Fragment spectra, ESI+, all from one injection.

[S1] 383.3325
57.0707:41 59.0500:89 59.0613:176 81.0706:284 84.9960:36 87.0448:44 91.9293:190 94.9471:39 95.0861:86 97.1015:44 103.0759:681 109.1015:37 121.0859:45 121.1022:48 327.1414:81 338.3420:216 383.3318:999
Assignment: Tentative composition C27H43O+. This spectrum alone may not be enough to confirm it. RT = 5.7 min

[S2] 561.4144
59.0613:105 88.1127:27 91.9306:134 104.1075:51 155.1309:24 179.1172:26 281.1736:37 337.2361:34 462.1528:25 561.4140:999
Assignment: Small ions: 104.1075 C5H14NO+, 88.1127 C5H14N+, 59.0613 C2H7N2+. RT = 5.7 min

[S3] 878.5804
83.0458:57 83.0497:348[C5H7O+] 91.9317:156 107.0496:446[C7H7O+] 149.0603:261[C9H9O2+] 163.1119:999[C11H15O+] 184.0734:61 205.1227:70[C13H17O2+] 219.1747:511[C15H23O+] 408.4147:49 415.1764:646[C23H27O7+] 471.2377:578 472.2414:50 527.3004:651[C31H43O7+] 563.2266:146 581.2415:161[C32H37O10+] 619.2941:47 637.2971:290 675.3522:178 693.3636:179[C40H53O10+] 731.4188:173 749.4319:133[C44H61O10+]
Assignment: C52H80NO10+; most likely C52H76O10 as [M+NH4]+. No structure assigned. Class: Benzene and substituted derivatives. Confidence 0.75. RT = 5.7 min

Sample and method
Sample origin: Homo sapiens
Acquired on: Q-Exactive
Preparation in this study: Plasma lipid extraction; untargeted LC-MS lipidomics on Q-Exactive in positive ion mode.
Clinical group: early-stage lung cancer
Material: plasma
Method: positive mode LC-MS, Q-Exactive
Dataset: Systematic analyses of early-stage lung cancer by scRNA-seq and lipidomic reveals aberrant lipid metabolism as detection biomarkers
